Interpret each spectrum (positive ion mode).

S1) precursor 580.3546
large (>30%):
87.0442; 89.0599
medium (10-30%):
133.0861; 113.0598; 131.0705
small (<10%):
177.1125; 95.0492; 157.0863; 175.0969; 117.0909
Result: Assigned ions: 133.0861 C6H13O3+, 113.0598 C6H9O2+, 89.0599 C4H9O2+, 87.0442 C4H7O2+. Best ion formula, uncertain: C24H54NO14+. Class: Organooxygen compounds. Confidence 0.66. It comes off at 4.2 min.
Candidates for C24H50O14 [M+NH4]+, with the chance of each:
OCCOCCOCCOCCOCCOCCOCCOCCOCCOCCOCCOCCOO 20%
OCCOCCOCCOCCOCCOCCOOCCOCCOCCOCCOCCOCCO 4%
none of these 76%

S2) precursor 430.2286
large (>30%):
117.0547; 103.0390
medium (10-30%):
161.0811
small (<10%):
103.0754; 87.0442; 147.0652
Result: Fragments: 161.0811 C7H13O4+, 117.0547 C5H9O3+, 103.0754 C5H11O2+, 103.0390 C4H7O3+. Likely COC(=O)COCCOCCOCCOCCOCCOCCOCC(=O)O (C17H32O11, [M+NH4]+). Confidence 0.74. It comes off at 4.5 min.
Candidates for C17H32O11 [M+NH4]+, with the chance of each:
COC(=O)COCCOCCOCCOCCOCCOCCOCC(=O)O 74%
none of these 26%

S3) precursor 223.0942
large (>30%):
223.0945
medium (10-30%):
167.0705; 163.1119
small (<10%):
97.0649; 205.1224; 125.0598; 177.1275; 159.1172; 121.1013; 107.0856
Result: Fragments: 167.0705 C9H11O3+, 125.0598 C7H9O2+, 121.1013 C9H13+, 107.0856 C8H11+, 97.0649 C6H9O+. Likely formula C10H16O4 ([M+Na]+, ion C10H16NaO4+). Confidence 0.76. It comes off at 4.3 min.

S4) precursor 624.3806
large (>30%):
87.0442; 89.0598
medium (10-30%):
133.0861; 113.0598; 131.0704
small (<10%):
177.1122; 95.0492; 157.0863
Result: By mass alone: 133.0861 C6H13O3+, 131.0704 C6H11O3+, 113.0598 C6H9O2+, 95.0492 C6H7O+, 89.0598 C4H9O2+, 87.0442 C4H7O2+. Formula: undetermined. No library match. It comes off at 4.4 min.

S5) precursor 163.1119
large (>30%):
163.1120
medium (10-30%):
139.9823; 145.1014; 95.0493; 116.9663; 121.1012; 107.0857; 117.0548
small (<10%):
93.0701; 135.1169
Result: Neutral losses: H2O to 145.1014, CO to 135.1169, C2H2O to 121.1012, C5H8 to 95.0493. Fragment formulas: 145.1014 C11H13+, 121.1012 C9H13+, 95.0493 C6H7O+. Ion formula C11H15O+; adduct and structure open. Confidence 0.98. It comes off at 4.2 min.

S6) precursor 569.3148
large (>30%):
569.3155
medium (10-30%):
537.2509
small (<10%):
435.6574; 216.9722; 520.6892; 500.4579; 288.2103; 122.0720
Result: Ion formula C24H50NaO13+; adduct and structure open. This ion alone may not settle the call. It comes off at 4.4 min.

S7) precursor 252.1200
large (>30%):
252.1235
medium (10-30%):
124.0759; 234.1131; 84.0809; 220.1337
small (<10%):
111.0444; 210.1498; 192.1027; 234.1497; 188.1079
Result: By mass alone: 124.0759 C7H10NO+, 111.0444 C6H7O2+, 84.0809 C5H10N+. Formula: undetermined. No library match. It comes off at 4.3 min.

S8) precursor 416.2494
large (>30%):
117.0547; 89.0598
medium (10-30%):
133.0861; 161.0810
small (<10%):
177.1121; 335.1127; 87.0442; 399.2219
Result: Tentatively COC(=O)COCCOCCOCCOCCOCCOCCOCCO or a related isomer (C17H34O10, [M+NH4]+). Confidence 0.52. It comes off at 4.4 min.
Candidates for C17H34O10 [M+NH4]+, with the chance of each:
COC(=O)COCCOCCOCCOCCOCCOCCOCCO 38%
none of these 62%

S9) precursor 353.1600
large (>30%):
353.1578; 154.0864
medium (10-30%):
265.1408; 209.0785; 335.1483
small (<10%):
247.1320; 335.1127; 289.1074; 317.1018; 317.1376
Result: By mass alone: 154.0864 C8H12NO2+. Formula: undetermined. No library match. It comes off at 4.3 min.

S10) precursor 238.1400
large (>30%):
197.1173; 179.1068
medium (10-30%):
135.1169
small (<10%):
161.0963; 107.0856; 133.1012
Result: Formula: undetermined. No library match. It comes off at 4.6 min.

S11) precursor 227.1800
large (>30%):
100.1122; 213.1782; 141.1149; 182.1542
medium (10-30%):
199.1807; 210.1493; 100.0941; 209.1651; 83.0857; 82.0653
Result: By mass alone: 83.0857 C6H11+. Formula: undetermined. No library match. It comes off at 4.6 min.

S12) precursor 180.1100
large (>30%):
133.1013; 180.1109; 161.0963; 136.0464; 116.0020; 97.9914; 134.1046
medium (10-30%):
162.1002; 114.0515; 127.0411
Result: Ion formula C11H15O2+; adduct and structure open. The selected precursor is its M+1 isotope peak. It comes off at 4.5 min.

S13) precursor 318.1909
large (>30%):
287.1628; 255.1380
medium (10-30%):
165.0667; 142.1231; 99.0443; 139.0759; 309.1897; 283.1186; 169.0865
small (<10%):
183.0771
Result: Ion formula C15H28NO6+; adduct and structure open. A better scan would help confirm this. It comes off at 4.4 min.

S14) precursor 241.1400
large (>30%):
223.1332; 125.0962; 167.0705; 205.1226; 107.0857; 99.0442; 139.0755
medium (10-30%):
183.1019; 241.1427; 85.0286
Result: Formula: undetermined. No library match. It comes off at 4.7 min.

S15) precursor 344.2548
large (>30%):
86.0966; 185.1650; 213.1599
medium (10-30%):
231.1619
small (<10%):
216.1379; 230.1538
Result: Fragment formulas: 213.1599 C11H21N2O2+, 185.1650 C10H21N2O+, 86.0966 C5H12N+. Tentatively Val-Leu-Ile, CCC(C)C(NC(=O)C(CC(C)C)NC(=O)C(N)C(C)C)C(=O)O or a related isomer (C17H33N3O4, [M+H]+). Confidence 0.51. It comes off at 4.4 min.

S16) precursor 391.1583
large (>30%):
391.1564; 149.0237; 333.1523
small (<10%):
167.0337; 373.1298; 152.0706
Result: Likely formula C15H28O10 ([M+Na]+, ion C15H28NaO10+). A better scan would help confirm this. Confidence 0.70. It comes off at 4.2 min.
Candidates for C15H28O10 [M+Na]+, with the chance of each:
COC(=O)COCCOCCOCCOCCOCCOCC(=O)O 28%
none of these 72%

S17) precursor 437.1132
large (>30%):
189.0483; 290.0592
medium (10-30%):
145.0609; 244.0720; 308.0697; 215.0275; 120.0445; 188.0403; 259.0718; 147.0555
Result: Neutral losses: C5H7NO3 to 308.0697. Ranked ion formulas (unconfirmed): C18H21N4O7S+ (score 0.64, explains 98%). The first would be C18H20N4O7S as [M+H]+. Under C18H21N4O7S+: fragments: 308.0697 C13H14N3O4S+, 290.0592 C13H12N3O3S+, 244.0720 C12H10N3O3+, 215.0275 C11H7N2OS+, 189.0483 C10H9N2S+, 145.0609 C5H9N2O3+. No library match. It comes off at 4.3 min.

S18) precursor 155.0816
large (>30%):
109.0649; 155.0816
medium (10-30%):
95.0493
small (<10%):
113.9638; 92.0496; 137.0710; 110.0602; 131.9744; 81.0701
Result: Peaks explained: 95.0493 C6H7O+, 92.0496 C6H6N+. Likely formula C7H10N2O2 ([M+H]+, ion C7H11N2O2+). It comes off at 4.3 min.

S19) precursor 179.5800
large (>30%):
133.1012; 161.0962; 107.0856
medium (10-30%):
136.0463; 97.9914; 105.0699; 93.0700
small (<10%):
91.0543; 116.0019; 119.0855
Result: Formula: undetermined. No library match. It comes off at 4.5 min.

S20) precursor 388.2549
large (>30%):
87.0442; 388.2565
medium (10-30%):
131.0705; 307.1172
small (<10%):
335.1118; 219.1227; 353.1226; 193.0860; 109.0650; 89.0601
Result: Tentatively Octaethylene glycol, OCCOCCOCCOCCOCCOCCOCCOCCO (C16H34O9, [M+NH4]+). A better scan would help confirm this. Confidence 0.52. It comes off at 4.3 min.
Candidates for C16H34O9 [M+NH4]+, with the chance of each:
Octaethylene glycol, OCCOCCOCCOCCOCCOCCOCCOCCO 52%
none of these 48%

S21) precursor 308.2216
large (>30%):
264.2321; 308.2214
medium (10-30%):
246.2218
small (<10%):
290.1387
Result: Neutral losses: CO2 to 264.2321. Fragments: 264.2321 C17H30NO+, 246.2218 C17H28N+. Best ion formula, uncertain: C18H30NO3+. Confidence 0.59. It comes off at 4.3 min.

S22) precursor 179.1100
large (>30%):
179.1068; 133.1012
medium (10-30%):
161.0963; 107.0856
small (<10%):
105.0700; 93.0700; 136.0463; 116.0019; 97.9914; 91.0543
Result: Formula: undetermined. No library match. It comes off at 4.5 min.

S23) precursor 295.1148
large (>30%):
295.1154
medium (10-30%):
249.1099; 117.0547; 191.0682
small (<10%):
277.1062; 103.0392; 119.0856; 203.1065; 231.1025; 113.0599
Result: Neutral losses: CH2O2 to 249.1099. Best ion formula, uncertain: C13H20NaO6+. A better scan would help confirm this. Confidence 0.71. It comes off at 4.4 min.

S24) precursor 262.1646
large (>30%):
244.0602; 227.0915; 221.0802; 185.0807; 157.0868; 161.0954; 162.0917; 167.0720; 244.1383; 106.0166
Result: Best ion formula, uncertain: C12H24NO5+. The call may need more than this one scan. It comes off at 4.6 min.

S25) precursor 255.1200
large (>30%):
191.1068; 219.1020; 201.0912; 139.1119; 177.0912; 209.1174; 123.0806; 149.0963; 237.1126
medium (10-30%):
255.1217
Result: Best ion formula, uncertain: C11H20NaO5+. The call may need more than this one scan. It comes off at 4.5 min.

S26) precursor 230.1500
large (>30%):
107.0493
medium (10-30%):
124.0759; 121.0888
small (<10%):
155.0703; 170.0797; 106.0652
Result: By mass alone: 155.0703 C8H11O3+, 124.0759 C7H10NO+, 107.0493 C7H7O+. Ranked ion formulas (unconfirmed): C10H20N3O3+ (score 0.49, explains 84%). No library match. It comes off at 4.4 min.

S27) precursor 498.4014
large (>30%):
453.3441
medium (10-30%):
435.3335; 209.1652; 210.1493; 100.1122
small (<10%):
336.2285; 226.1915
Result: Neutral losses: C2H7N to 453.3441. Best ion formula, uncertain: C25H56NO8+. The call may need more than this one scan. Confidence 0.54. It comes off at 4.7 min.
Candidates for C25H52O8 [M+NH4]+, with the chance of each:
CCCCCCCCCCCOCCOCCOCCOCCOCCOCCOCCO 29%
none of these 71%

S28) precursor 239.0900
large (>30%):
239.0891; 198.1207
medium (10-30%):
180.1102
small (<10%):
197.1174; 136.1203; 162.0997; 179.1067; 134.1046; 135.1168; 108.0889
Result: Ion formula C10H16NaO5+; adduct and structure open. This ion alone may not settle the call. It comes off at 4.5 min.

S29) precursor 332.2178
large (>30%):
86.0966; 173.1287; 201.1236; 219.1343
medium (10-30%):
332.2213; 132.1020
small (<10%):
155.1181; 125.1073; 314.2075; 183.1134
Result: Assigned ions: 219.1343 C9H19N2O4+, 201.1236 C9H17N2O3+, 173.1287 C8H17N2O2+, 86.0966 C5H12N+. Tentatively Leu-Ser-Ile, CCC(C)C(NC(=O)C(CO)NC(=O)C(N)CC(C)C)C(=O)O or a related isomer (C15H29N3O5, [M+H]+). Confidence 0.51. It comes off at 4.2 min.
Candidates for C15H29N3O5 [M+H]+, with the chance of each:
Ile-Ser-Ile, CCC(C)C(N)C(=O)NC(CO)C(=O)NC(C(=O)O)C(C)CC 11%
Leu-Ser-Leu, CC(C)CC(N)C(=O)NC(CO)C(=O)NC(CC(C)C)C(=O)O 6%
Ile-Ser-Leu, CCC(C)C(N)C(=O)NC(CO)C(=O)NC(CC(C)C)C(=O)O 4%
Leu-Ser-Ile, CCC(C)C(NC(=O)C(CO)NC(=O)C(N)CC(C)C)C(=O)O 4%
none of these 75%

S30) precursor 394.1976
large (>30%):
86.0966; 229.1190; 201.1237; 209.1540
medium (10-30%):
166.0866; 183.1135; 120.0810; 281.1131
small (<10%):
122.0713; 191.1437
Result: Main product ions: 229.1190 C10H17N2O4+, 201.1237 C9H17N2O3+, 86.0966 C5H12N+. Likely formula C19H27N3O6 ([M+H]+, ion C19H28N3O6+). Confidence 0.95. It comes off at 4.4 min.
Candidates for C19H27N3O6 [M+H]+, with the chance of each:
Ile-Asp-Phe, CCC(C)C(N)C(=O)NC(CC(=O)O)C(=O)NC(Cc1ccccc1)C(=O)O 30%
Leu-Asp-Phe, CC(C)CC(N)C(=O)NC(CC(=O)O)C(=O)NC(Cc1ccccc1)C(=O)O 12%
none of these 58%

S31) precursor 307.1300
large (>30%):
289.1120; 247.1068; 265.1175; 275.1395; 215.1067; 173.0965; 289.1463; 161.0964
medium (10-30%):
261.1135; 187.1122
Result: Formula: undetermined. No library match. It comes off at 4.2 min.

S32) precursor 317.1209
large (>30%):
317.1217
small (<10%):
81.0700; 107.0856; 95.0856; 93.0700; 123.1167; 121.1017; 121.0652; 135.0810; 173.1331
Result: Likely formula C12H22O8 ([M+Na]+, ion C12H22NaO8+). This ion alone may not settle the call. Confidence 0.76. It comes off at 4.4 min.

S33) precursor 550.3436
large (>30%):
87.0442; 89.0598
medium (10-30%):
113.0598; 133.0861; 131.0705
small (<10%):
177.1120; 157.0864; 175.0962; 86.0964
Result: Fragments: 133.0861 C6H13O3+, 113.0598 C6H9O2+, 89.0598 C4H9O2+, 87.0442 C4H7O2+. Likely formula C23H48O13 ([M+NH4]+, ion C23H52NO13+). Confidence 0.84. It comes off at 4.4 min.

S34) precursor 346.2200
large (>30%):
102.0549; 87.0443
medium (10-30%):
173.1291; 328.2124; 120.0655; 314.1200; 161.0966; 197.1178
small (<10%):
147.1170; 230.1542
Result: By mass alone: 147.1170 C11H15+, 120.0655 C4H10NO3+, 102.0549 C4H8NO2+, 87.0443 C4H7O2+. Formula: undetermined. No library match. It comes off at 4.6 min.

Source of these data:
Source: Pseudo-nitzschia galaxiae
Instrument: Q-Exactive
Extract: unfiltered
Material: culture dissolved organic matter
Project: Pseudonitzschia Metabolomes
Tags: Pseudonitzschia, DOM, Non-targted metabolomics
